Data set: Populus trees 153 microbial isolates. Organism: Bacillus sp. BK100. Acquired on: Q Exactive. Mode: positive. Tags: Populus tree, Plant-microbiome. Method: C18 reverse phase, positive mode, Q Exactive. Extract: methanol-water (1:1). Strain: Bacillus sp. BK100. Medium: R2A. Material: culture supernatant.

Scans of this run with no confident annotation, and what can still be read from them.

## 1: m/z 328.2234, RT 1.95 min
120.0810	6
133.0861	4
169.1338	9	C9H17N2O+
181.1338	6	C10H17N2O+
183.1494	12	C10H19N2O+
187.1080	4	C8H15N2O3+
191.1182	6
197.1287	8	C10H17N2O2+
209.1288	8	C11H17N2O2+
211.1444	11	C11H19N2O2+
215.1394	100	C10H19N2O3+
216.1023	3
216.1431	7
227.1393	4	C11H19N2O3+
229.1551	60	C11H21N2O3+ loss of C5H9NO
230.1587	4
244.0972	6
255.1342	7	C12H19N2O4+ loss of C4H11N
264.1057	6
292.1006	4
310.1114	6
328.2234	12	C16H30N3O4+ (precursor)
Best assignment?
Tentatively CCC(C)C(NC(=O)C1CCCN1C(=O)C(N)C(C)C)C(=O)O or a related isomer (C16H29N3O4, [M+H]+). Confidence 0.52.
Ranked candidates for C16H29N3O4 [M+H]+: Ile-Pro-Val, CCC(C)C(N)C(=O)N1CCCC1C(=O)NC(C(=O)O)C(C)C, p=28%; Leu-Pro-Val, CC(C)CC(N)C(=O)N1CCCC1C(=O)NC(C(=O)O)C(C)C, p=14%; Diprotin B, CC(C)CC(NC(=O)C1CCCN1C(=O)C(N)C(C)C)C(=O)O, p=8%; CCC(C)C(NC(=O)C1CCCN1C(=O)C(N)C(C)C)C(=O)O, p=6%; something else, p=44%

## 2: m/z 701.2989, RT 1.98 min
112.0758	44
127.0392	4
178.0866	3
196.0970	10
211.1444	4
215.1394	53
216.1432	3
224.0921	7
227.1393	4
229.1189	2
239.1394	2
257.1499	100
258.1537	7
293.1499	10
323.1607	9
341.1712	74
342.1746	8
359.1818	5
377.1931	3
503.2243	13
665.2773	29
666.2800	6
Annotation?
Losses from the precursor: 2 H2O to 665.2773. By mass alone: 112.0758 C6H10NO+.

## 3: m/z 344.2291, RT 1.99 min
116.0708	6
120.0810	2
129.1024	4
133.0861	100	C6H13O3+ from *CCOCCOCCO
134.0894	4
142.0866	3
155.1180	3
171.1130	2
177.1124	26	C8H17O4+ from *CCOCCOCCOCCO
189.0872	23
195.1231	2
199.1080	13
201.1236	7
221.1388	4
227.1030	5
239.1493	5	C10H23O6+ from *OCCOCCOCCOCCOCCO
245.1135	2
254.1505	2
283.1759	6	C12H27O7+ from *OCCOCCOCCOCCOCCOCCO
298.1767	5
327.2019	31	C14H31O8+ loss of NH3
328.2051	3
Which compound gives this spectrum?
[M+NH4]+ of C14H30O8, probably heptaethylene glycol, OCCOCCOCCOCCOCCOCCOCCO. Class: Organooxygen compounds. Confidence 0.78.
Ranked candidates for C14H30O8 [M+NH4]+: heptaethylene glycol, OCCOCCOCCOCCOCCOCCOCCO, p=78%; something else, p=22%

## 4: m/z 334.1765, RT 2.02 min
120.0809	27
130.0653	6	C9H8N+
141.1024	21	C7H13N2O+
143.1181	4	C7H15N2O+
157.0763	9	C10H9N2+
159.0919	7	C10H11N2+
169.0974	13	C8H13N2O2+
175.0868	14	C10H11N2O+
188.0707	5	C11H10NO2+
217.1339	100	C13H17N2O+
218.1376	8
221.0925	4	C11H13N2O3+
237.1237	35	C12H17N2O3+ loss of C5H7NO
245.1288	31	C14H17N2O2+ loss of C3H7NO2
246.1325	3
263.1394	38	C14H19N2O3+ loss of C3H5NO
264.1429	4
270.1240	5	C15H16N3O2+ loss of C2H8O2
288.1708	4
316.1660	28	C17H22N3O3+ loss of H2O
317.1697	3
334.1765	13	C17H24N3O4+ (precursor)
Identity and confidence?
Tentatively Pro-Phe-Ala, CC(NC(=O)C(Cc1ccccc1)NC(=O)C1CCCN1)C(=O)O or a related isomer (C17H23N3O4, [M+H]+). Confidence 0.52.
Ranked candidates for C17H23N3O4 [M+H]+: Pro-Phe-Ala, CC(NC(=O)C(Cc1ccccc1)NC(=O)C1CCCN1)C(=O)O, p=36%; something else, p=64%

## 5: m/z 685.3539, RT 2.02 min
129.1024	3
171.0766	11	C7H11N2O3+
189.0875	3
197.1290	3
227.1029	2
228.0983	8	C9H14N3O4+
245.1131	5	C10H17N2O5+
302.1715	37	C13H24N3O5+
303.1749	2
341.1457	2
341.1822	3
356.1935	3
359.1932	17
369.1771	3
398.1675	8	C16H24N5O7+
416.1785	3
426.1993	3
468.2454	3
483.2565	8
511.2513	9	C22H35N6O8+
529.2623	100	C22H37N6O9+
530.2655	16
What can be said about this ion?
Tentative composition C29H49N8O11+. Another ion of the same compound would help confirm this. Confidence 0.56.

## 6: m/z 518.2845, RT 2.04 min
102.0551	34	C4H8NO2+
129.1024	34
132.1021	47	C6H14NO2+
136.0759	13	C8H10NO+
157.0975	78	C7H13N2O2+
187.0717	31	C7H11N2O4+
201.1236	17	C9H17N2O3+
213.0874	32	C9H13N2O4+
215.1395	31	C10H19N2O3+
229.1188	18	C10H17N2O4+
231.0983	33	C9H15N2O5+
233.1500	100	C10H21N2O4+
258.1453	14	C11H20N3O4+
270.1091	22	C11H16N3O5+
286.1401	54	C12H20N3O5+
288.1195	61	C11H18N3O6+
326.1715	29	C15H24N3O5+
344.1826	16	C15H26N3O6+
369.1775	25	C16H25N4O6+
387.1880	45	C16H27N4O7+
401.2039	38	C17H29N4O7+
500.2722	27	C22H38N5O8+ loss of H2O
Best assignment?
Tentative composition C22H40N5O9+. This scan alone may not settle the call. Confidence 0.55.

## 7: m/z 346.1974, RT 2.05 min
110.0715	3
118.0865	3
120.0810	5
127.0868	4
129.1024	4
130.0864	3
132.1021	10	C6H14NO2+
142.0865	4
143.1181	3
169.0975	12	C8H13N2O2+
183.1131	3
183.1496	3
187.1080	100	C8H15N2O3+
188.1114	5
201.1034	3
201.1236	41	C9H17N2O3+
215.1031	28	C9H15N2O4+
229.1187	8	C10H17N2O4+
235.1196	3
247.1293	17	C10H19N2O5+ loss of C5H9NO
249.1239	2
285.1198	2
Annotation?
Tentatively Ile-Asp-Val, CCC(C)C(N)C(=O)NC(CC(=O)O)C(=O)NC(C(=O)O)C(C)C or a related isomer (C15H27N3O6, [M+H]+). Class: Polypeptides. Confidence 0.50.

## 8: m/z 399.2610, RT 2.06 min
110.0714	2
112.0758	3	C6H10NO+
116.0707	2
120.0809	1
128.0708	1
129.1023	3
130.0865	1
144.1020	1
156.1498	5	C8H18N3+
158.1179	1
229.1550	2
256.1659	60	C12H22N3O3+
257.1697	4
269.1136	1
299.2445	1
399.2608	100	C19H35N4O5+ (precursor)
Which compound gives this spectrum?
Tentative composition C19H35N4O5+. Confidence 0.51.

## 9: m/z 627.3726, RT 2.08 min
110.0715	16	C5H8N3+
129.1024	23
169.1337	24	C9H17N2O+
183.1496	38	C10H19N2O+
189.0872	16	C7H13N2O4+
197.1288	38	C10H17N2O2+
201.1234	17	C9H17N2O3+
211.1444	40	C11H19N2O2+
217.1187	100	C9H17N2O4+
229.1185	13	C10H17N2O4+
270.1455	24	C12H20N3O4+
292.2018	16	C16H26N3O2+
294.1818	42	C15H24N3O3+
310.2129	24	C16H28N3O3+
312.1922	63	C15H26N3O4+
318.1663	45	C13H24N3O6+
383.2656	24
393.2503	31	C20H33N4O4+
411.2609	89	C20H35N4O5+
515.2468	61	C21H35N6O9+
528.3040	16	C24H42N5O8+ loss of C5H9NO
627.3748	28	C29H51N6O9+ (precursor)
What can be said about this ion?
Tentatively CCC(C)C(NC(=O)C1CCCN1C(=O)C(N)C(C)C)C(=O)NC(C(=O)N1CCCC1C(=O)NC(C(=O)O)C(C)O)C(C)O or a related isomer (C29H50N6O9, [M+H]+). Class: Polypeptides. Confidence 0.52.
Ranked candidates for C29H50N6O9 [M+H]+: CCC(C)C(NC(=O)C1CCCN1C(=O)C(N)C(C)C)C(=O)NC(C(=O)N1CCCC1C(=O)NC(C(=O)O)C(C)O)C(C)O, p=38%; CC(C)CC(NC(=O)C1CCCN1C(=O)C(N)C(C)C)C(=O)NC(C(=O)N1CCCC1C(=O)NC(C(=O)O)C(C)O)C(C)O (in silico), p=4%; something else, p=58%

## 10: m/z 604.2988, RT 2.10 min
102.0551	9	C4H8NO2+
132.1021	18	C6H14NO2+
136.0759	23	C8H10NO+
169.1338	12	C9H17N2O+
187.1079	11	C8H15N2O3+
197.1287	35	C10H17N2O2+
215.1030	42	C9H15N2O4+
215.1392	7	C10H19N2O3+
229.1186	9	C10H17N2O4+
233.1288	8	C13H17N2O2+
241.0823	10	C10H13N2O5+
243.1343	31	C11H19N2O4+
245.0774	24	C9H13N2O6+
245.1135	100	C10H17N2O5+
259.0929	13	C10H15N2O6+
261.1238	9	C14H17N2O3+
344.1458	21	C14H22N3O7+
360.1923	14	C19H26N3O4+
374.1199	21	C14H20N3O9+
408.1770	15	C19H26N3O7+
473.1895	7
604.2985	16	C29H42N5O9+ (precursor)
What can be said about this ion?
Ion C29H42N5O9+, likely [M+H]+ of C29H41N5O9; structure open. Confidence 0.89.

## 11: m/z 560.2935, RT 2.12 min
102.0551	13	C4H8NO2+
129.1024	14
132.0658	6	C5H10NO3+
132.1021	67	C6H14NO2+
143.1181	44	C7H15N2O+
171.1131	100	C8H15N2O2+
173.0923	7	C7H13N2O3+
197.1288	11	C10H17N2O2+
201.0872	28	C8H13N2O4+
213.0874	9	C9H13N2O4+
229.1187	11	C10H17N2O4+
231.0979	10	C9H15N2O5+
241.0823	35	C10H13N2O5+
243.1344	66	C11H19N2O4+
259.0929	42	C10H15N2O6+
261.1449	16	C11H21N2O5+
272.1609	6	C12H22N3O4+
300.1559	52	C13H22N3O5+
330.1301	25	C13H20N3O7+
354.1662	11	C16H24N3O6+
372.1771	16	C16H26N3O7+
429.1988	14	C18H29N4O8+
Which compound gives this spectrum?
Tentative composition C24H42N5O10+. This scan alone may not settle the call. Confidence 0.72.

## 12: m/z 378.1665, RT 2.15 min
110.0713	2
116.0707	6	C5H10NO2+
120.0809	39
125.0711	5	C6H9N2O+
129.1023	5
130.0863	3
132.0656	9	C5H10NO3+
166.0865	18	C9H12NO2+
167.0818	12	C8H11N2O2+
185.0923	100	C8H13N2O3+
185.1650	5
186.0957	4
195.0766	3
196.0606	9	C9H10NO4+
201.1235	4	C9H17N2O3+
213.0872	37	C9H13N2O4+
263.1393	61	C14H19N2O3+
264.1429	6
301.1186	22	C16H17N2O4+ loss of C2H7NO2
343.1292	20	C18H19N2O5+ loss of H2O + NH3
360.1562	5	C18H22N3O5+ loss of H2O
378.1666	8	C18H24N3O6+ (precursor)
Annotation?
Tentatively Asp-Pro-Phe, NC(CC(=O)O)C(=O)N1CCCC1C(=O)NC(Cc1ccccc1)C(=O)O or a related isomer (C18H23N3O6, [M+H]+). Class: Polypeptides. Confidence 0.53.
Ranked candidates for C18H23N3O6 [M+H]+: Asp-Pro-Phe, NC(CC(=O)O)C(=O)N1CCCC1C(=O)NC(Cc1ccccc1)C(=O)O, p=53%; something else, p=47%

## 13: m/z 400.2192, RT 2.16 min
110.0714	2	C5H8N3+
112.0871	3	C5H10N3+
116.0707	2	C5H10NO2+
120.0810	2
129.1024	3
130.0865	2	C6H12NO2+
171.1132	2	C8H15N2O2+
192.1022	2	C11H14NO2+
226.1190	3	C10H16N3O3+
229.1551	2	C11H21N2O3+
241.1299	28	C10H17N4O3+
245.1501	2	C11H21N2O4+
252.0979	2	C11H14N3O4+
269.1249	11	C11H17N4O4+
284.1971	3	C14H26N3O3+
285.1214	3
287.1354	28	C11H19N4O5+
288.1385	2
291.0429	6
319.0381	3
321.1961	2
400.2197	100	C17H30N5O6+ (precursor)
What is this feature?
Tentative composition C17H30N5O6+. Another ion of the same compound would help confirm this. Confidence 0.83.

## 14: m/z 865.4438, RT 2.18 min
127.0868	6	C6H11N2O+
155.0818	7	C7H11N2O2+
238.1188	5	C11H16N3O3+
268.1298	7	C12H18N3O4+
286.1765	8	C13H24N3O4+
295.1407	5	C13H19N4O4+
325.1513	5
392.1935	15
410.2043	7
456.2460	18
478.2673	5
505.2431	4	C27H37O9+
535.2881	7
553.2988	100
554.3021	12
562.2631	11
580.2734	16
610.3204	29
611.3240	5
772.3989	6	C36H54N9O10+ loss of C2H7NO3
790.4105	15	C36H56N9O11+ loss of C2H5NO2
865.4426	88	C38H61N10O13+ (precursor)
Annotation?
Tentative composition C38H61N10O13+. Confidence 0.64.

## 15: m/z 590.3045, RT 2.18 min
102.0551	55	C4H8NO2+
129.1024	41
130.0500	18	C5H8NO3+
132.1021	70	C6H14NO2+
148.0605	20	C5H10NO4+
183.1132	71	C9H15N2O2+
185.0925	23	C8H13N2O3+
187.1080	39	C8H15N2O3+
201.1236	100	C9H17N2O3+
211.1081	66	C10H15N2O3+
213.0873	50	C9H13N2O4+
215.1031	36	C9H15N2O4+
215.1394	27	C10H19N2O3+
229.1187	73	C10H17N2O4+
231.0980	50	C9H15N2O5+
233.1502	44	C10H21N2O4+
243.1343	27	C11H19N2O4+
263.0878	19	C9H15N2O7+
326.1715	37	C15H24N3O5+
340.1506	24	C15H22N3O6+
344.1818	21	C15H26N3O6+
358.1603	24	C15H24N3O7+
What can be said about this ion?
Tentative composition C25H44N5O11+. Another ion of the same compound would help confirm this. Confidence 0.70.

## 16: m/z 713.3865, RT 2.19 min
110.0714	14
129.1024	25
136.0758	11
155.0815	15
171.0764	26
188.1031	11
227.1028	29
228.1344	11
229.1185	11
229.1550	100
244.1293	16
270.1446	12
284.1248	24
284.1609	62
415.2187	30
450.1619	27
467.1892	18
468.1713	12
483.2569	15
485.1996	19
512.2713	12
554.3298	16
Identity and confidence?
By mass alone: 171.0764 C7H11N2O3+, 155.0815 C7H11N2O2+, 136.0758 C8H10NO+, 110.0714 C5H8N3+.

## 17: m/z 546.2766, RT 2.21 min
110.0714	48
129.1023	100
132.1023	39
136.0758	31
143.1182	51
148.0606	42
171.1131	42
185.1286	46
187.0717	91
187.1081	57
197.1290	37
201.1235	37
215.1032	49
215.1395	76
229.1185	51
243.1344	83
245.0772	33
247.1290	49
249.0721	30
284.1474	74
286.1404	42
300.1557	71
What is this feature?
By mass alone: 171.1131 C8H15N2O2+, 148.0606 C5H10NO4+, 143.1182 C7H15N2O+, 136.0758 C8H10NO+, 132.1023 C6H14NO2+, 110.0714 C5H8N3+. Possible markers: 136.0758 (tyrosine immonium), 110.0714 (histidine immonium).

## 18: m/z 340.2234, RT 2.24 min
100.0758	2
120.0809	4
130.0865	2
152.0569	2
153.1388	5	C9H17N2+
167.1545	100	C10H19N2+
168.1578	6
181.1337	4	C10H17N2O+
195.1494	89	C11H19N2O+
196.1529	7
208.1083	5	C10H14N3O2+
209.1287	5	C11H17N2O2+
223.1444	84	C12H19N2O2+
224.1479	6
243.1706	29	C12H23N2O3+ loss of C5H7NO
244.1747	2
340.2234	24	C17H30N3O4+ (precursor)
Annotation?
Tentative composition C17H30N3O4+. Confidence 0.78.

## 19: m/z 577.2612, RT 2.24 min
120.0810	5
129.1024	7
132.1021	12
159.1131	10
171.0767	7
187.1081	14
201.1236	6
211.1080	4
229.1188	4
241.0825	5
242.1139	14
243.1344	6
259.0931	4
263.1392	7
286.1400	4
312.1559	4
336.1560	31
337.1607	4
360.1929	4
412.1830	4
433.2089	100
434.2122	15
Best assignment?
By mass alone: 171.0767 C7H11N2O3+, 159.1131 C7H15N2O2+, 132.1021 C6H14NO2+.

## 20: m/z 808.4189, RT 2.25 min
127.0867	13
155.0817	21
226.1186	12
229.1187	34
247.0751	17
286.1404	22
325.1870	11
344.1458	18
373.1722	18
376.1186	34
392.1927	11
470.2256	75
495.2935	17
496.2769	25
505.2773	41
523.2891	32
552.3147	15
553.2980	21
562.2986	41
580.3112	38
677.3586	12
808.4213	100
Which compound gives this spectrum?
By mass alone: 155.0817 C7H11N2O2+, 127.0867 C6H11N2O+.

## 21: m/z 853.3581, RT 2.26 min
147.0765	2
155.0816	12	C7H11N2O2+
166.0863	5	C9H12NO2+
189.0872	3
213.0873	4	C9H13N2O4+
217.0824	8	C8H13N2O5+
231.0980	4
235.1080	11	C12H15N2O3+
242.1138	19	C10H16N3O4+
253.1186	14	C12H17N2O4+
260.1245	3
292.1292	2
300.1194	11	C12H18N3O6+
310.1399	6	C14H20N3O5+
318.1299	4
353.1462	4
389.1825	16
407.1930	100
408.1959	10
429.1622	5
What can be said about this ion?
Tentative composition C36H53N8O16+. Confidence 0.53.

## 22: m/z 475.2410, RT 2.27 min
102.0551	18	C4H8NO2+
110.0715	13	C5H8N3+
120.0810	13
129.1024	51
130.0865	13	C6H12NO2+
132.1021	37	C6H14NO2+
136.0757	15	C8H10NO+
157.0975	27	C7H13N2O2+
187.0716	28	C7H11N2O4+
187.1080	17	C8H15N2O3+
197.1286	25	C10H17N2O2+
201.1029	16	C12H13N2O+
201.1236	100	C9H17N2O3+
215.1030	34	C9H15N2O4+
215.1394	13	C10H19N2O3+
229.1187	75	C10H17N2O4+
243.1343	47	C11H19N2O4+
245.0771	39	C9H13N2O6+
247.1293	50	C10H19N2O5+
261.1452	16	C11H21N2O5+
330.1451	15	C17H20N3O4+
344.1457	24	C14H22N3O7+
What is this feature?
Ion C20H35N4O9+, likely [M+H]+ of C20H34N4O9; structure open. This scan alone may not settle the call. Confidence 0.85.
